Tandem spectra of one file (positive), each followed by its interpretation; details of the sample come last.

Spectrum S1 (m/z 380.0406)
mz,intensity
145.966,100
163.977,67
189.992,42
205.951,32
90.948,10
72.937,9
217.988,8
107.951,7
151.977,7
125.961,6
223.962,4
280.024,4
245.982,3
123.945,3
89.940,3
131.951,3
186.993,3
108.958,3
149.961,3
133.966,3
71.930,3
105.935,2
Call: Reads as inorganic or metal-containing ion. Elutes at 2.3 min.

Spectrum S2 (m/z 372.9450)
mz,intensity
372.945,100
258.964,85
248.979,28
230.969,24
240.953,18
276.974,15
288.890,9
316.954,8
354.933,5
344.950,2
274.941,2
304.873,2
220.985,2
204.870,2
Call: Reads as inorganic or metal-containing ion. Elutes at 0.9 min.

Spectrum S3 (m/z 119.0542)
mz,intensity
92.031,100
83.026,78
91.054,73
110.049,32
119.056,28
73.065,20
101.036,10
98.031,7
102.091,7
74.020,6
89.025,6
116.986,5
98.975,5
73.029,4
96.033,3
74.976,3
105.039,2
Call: By mass alone: 73.065 C4H9O+. Elutes at 1.8 min.

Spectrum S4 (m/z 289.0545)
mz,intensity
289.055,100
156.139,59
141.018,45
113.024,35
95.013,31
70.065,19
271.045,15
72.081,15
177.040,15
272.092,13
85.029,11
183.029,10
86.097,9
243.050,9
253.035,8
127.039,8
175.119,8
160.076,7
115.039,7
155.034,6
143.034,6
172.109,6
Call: Precursor loses H2O to 271.045, 2 H2O to 253.035, CH2O2 to 243.050, C6H8O6 to 113.024. By mass alone: 127.039 C6H7O3+, 115.039 C5H7O3+, 113.024 C5H5O3+, 95.013 C5H3O2+, 86.097 C5H12N+, 85.029 C4H5O2+, 72.081 C4H10N+, 70.065 C4H8N+. Often a marker: 86.097 (leucine or isoleucine immonium), 70.065 (proline immonium); isomers are possible. Elutes at 2.2 min.

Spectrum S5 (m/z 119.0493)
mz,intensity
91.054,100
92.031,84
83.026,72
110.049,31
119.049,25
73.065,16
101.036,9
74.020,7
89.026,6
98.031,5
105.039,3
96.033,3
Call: Composition C8H7O+; not identified further. Elutes at 2.0 min.

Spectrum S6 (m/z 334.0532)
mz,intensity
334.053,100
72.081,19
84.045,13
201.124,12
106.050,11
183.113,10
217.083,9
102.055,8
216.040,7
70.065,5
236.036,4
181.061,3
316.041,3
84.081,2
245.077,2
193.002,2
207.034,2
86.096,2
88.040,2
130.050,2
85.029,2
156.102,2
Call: By mass alone: 130.050 C5H8NO3+, 106.050 C3H8NO3+, 102.055 C4H8NO2+, 88.040 C3H6NO2+, 86.096 C5H12N+, 85.029 C4H5O2+, 84.081 C5H10N+, 84.045 C4H6NO+, 72.081 C4H10N+, 70.065 C4H8N+. Often a marker: 84.045 (glutamate or glutamine fragment), 70.065 (proline immonium); isomers are possible. Elutes at 1.6 min.

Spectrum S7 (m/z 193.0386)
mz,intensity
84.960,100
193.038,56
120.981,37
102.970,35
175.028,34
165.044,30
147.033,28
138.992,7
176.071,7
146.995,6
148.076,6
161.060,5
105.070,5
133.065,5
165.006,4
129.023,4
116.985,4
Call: Reads as calcium adduct ion (CaC5H13O5+). Elutes at 2.1 min.

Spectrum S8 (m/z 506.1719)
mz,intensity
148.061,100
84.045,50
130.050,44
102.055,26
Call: By mass alone: 130.050 C5H8NO3+, 102.055 C4H8NO2+, 84.045 C4H6NO+. Often a marker: 84.045 (glutamate or glutamine fragment); isomers are possible. Elutes at 1.2 min.

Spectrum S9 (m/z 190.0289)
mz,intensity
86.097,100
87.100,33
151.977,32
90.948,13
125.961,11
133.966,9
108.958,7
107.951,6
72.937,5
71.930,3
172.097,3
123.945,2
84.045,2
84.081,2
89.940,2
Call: Reads as iron adduct ion (FeC6H14O3+). Elutes at 2.1 min.

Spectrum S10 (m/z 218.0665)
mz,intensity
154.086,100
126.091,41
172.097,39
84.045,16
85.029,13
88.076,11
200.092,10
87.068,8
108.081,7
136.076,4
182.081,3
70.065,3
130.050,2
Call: Composition C8H12NO6+; not identified further. A better scan would help confirm this. Elutes at 1.7 min.

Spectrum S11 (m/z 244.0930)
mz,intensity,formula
84.045,100,C4H6NO+
130.050,56,C5H8NO3+ from *C(=O)CCC(N)C(=O)O
181.061,22,C8H9N2O3+ loss of CH5NO2
227.067,18,C9H11N2O5+ loss of NH3
244.093,14,C9H14N3O5+ precursor
198.087,11,C8H12N3O3+ loss of CH2O2
129.066,10,C5H9N2O2+
83.061,6,C4H7N2+
85.029,3,
115.050,3,
70.065,2,
102.055,2,
135.055,2,
Call: Likely gamma-Glutamyl-beta-cyanoalanine, N#CCC(NC(=O)CCC(N)C(=O)O)C(=O)O (C9H13N3O5, [M+H]+). Likely class: Carboxylic acids and derivatives. Elutes at 2.3 min.
Chance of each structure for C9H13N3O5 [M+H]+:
  gamma-Glutamyl-beta-cyanoalanine, N#CCC(NC(=O)CCC(N)C(=O)O)C(=O)O: 74%
  other: 26%

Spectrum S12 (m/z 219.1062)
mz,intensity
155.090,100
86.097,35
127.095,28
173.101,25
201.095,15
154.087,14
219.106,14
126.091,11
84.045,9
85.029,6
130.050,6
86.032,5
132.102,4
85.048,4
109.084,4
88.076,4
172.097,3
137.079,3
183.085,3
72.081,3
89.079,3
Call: Composition C9H16NO5+; not identified further. The selected precursor is its M+1 isotope peak. Elutes at 1.6 min.

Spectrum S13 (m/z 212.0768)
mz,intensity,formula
97.029,100,C5H5O2+
166.050,43,
85.029,38,C4H5O2+
152.034,35,
122.060,35,
71.013,31,C3H3O2+
73.029,25,C3H5O2+
194.045,18,
166.086,18,
124.040,18,
96.044,18,
194.080,18,
122.024,17,
94.065,15,
81.034,13,C5H5O+
120.045,12,
138.055,12,
87.044,11,C4H7O2+
138.092,10,
108.044,10,
136.076,10,
152.071,9,
Call: Best ion formula, uncertain: C6H14NO7+. A better scan would help confirm this. Elutes at 1.7 min.
Chance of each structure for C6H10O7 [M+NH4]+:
  2,3,4,5-tetrahydroxy-6-oxohexanoic acid, O=CC(O)C(O)C(O)C(O)C(=O)O: 7%
  Glucuronic acid, O=C(O)C1OC(O)C(O)C(O)C1O: 4%
  6-(dioxiran-3-yl)oxane-2,3,4,5-tetrol, OC1OC(C2OO2)C(O)C(O)C1O: 3%
  other: 86%

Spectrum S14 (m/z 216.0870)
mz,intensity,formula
170.039,100,
216.087,69,C9H14NO5+ precursor
198.077,58,C9H12NO4+ loss of H2O
152.071,53,C8H10NO2+ loss of CH2O2 + H2O
84.045,50,C4H6NO+
96.044,44,C5H6NO+
198.113,36,
170.081,35,C8H12NO3+ loss of CH2O2
110.060,31,C6H8NO+
85.029,31,C4H5O2+
70.066,26,C4H8N+
98.060,26,C5H8NO+
126.092,23,C7H12NO+ loss of C2H2O4
134.060,21,C8H8NO+ loss of CH6O4
114.055,20,C5H8NO2+
97.029,19,C5H5O2+
127.033,19,
116.071,18,C5H10NO2+
84.081,17,C5H10N+
180.066,16,C9H10NO3+ loss of 2 H2O
72.081,16,C4H10N+
87.044,14,C4H7O2+
Call: Composition C9H14NO5+; not identified further. Elutes at 1.5 min.

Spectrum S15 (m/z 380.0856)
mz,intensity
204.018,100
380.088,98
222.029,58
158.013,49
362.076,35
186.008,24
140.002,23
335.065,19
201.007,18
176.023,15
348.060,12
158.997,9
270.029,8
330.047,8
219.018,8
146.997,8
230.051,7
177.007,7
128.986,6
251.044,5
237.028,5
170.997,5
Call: Precursor loses H2O to 362.076, CH4O to 348.060, CH3NO to 335.065. Elutes at 1.4 min.

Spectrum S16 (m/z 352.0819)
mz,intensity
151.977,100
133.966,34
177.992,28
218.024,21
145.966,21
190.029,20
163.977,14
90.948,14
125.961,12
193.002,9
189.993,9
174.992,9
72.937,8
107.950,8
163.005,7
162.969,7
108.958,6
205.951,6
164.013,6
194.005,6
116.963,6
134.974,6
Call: Reads as iron adduct ion (FeC12H24O8+). Elutes at 2.3 min.

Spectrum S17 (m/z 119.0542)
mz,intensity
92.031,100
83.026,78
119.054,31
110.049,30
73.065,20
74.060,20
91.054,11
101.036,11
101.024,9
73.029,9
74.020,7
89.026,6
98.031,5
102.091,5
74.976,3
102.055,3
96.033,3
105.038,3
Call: By mass alone: 73.065 C4H9O+. Elutes at 2.3 min.

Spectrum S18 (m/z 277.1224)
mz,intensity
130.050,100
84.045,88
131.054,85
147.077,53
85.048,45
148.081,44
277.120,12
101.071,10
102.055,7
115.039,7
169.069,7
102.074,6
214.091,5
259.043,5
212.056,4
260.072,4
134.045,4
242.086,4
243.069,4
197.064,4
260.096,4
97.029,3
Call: Likely gamma-Glutamylglutamine, NC(=O)CCC(NC(=O)CCC(N)C(=O)O)C(=O)O or a close isomer (C10H17N3O6, [M+H]+). Likely class: Carboxylic acids and derivatives. The selected precursor is its M+1 isotope peak. Elutes at 1.6 min.

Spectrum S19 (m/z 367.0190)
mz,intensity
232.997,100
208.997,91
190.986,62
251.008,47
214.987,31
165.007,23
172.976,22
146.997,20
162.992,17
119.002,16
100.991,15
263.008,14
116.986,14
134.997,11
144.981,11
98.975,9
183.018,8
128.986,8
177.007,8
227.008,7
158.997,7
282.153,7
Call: Reads as metal adduct ion. Elutes at 2.4 min.

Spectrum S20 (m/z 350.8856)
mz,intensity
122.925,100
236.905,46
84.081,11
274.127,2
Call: Reads as inorganic or metal-containing ion. A better scan would help confirm this. Elutes at 0.9 min.

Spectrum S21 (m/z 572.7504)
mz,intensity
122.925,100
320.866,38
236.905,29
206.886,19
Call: Reads as inorganic or metal-containing ion. Elutes at 0.9 min.

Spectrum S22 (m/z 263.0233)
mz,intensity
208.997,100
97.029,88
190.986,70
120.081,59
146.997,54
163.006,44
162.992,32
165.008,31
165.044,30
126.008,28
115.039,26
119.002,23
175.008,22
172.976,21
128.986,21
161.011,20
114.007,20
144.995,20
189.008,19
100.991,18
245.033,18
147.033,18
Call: Reads as calcium adduct ion (CaC12H10NO2Na+). Elutes at 2.4 min.

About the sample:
Species: Solanum lycopersicum
Instrument: Q Exactive
Extract: methanol-water (1:1)
Method: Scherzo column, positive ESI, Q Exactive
Material: Seed
Dataset: Tomato Endophyte Positive Mode
Keywords: Tomato, Endophyte
MassIVE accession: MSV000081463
